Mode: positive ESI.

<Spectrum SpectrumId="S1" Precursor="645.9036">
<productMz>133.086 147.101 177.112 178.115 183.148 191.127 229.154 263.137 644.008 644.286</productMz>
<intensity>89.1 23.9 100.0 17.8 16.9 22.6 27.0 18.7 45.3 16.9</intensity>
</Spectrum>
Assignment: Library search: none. Formula: undetermined. Low-mass fragments fit 133.086 C6H13O3+. Eluted at 6.7 min.

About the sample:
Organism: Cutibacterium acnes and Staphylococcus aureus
Mass spectrometer: maXis
Run details: extract: methanol-water (4:1); treatment: coculture; medium: BHI with XAD16; method: C18 reversed phase, maXis Q-TOF, ESI positive; setting: anaerobic; strain: KPA171202 and JE2; material: culture XAD16 extract
Title: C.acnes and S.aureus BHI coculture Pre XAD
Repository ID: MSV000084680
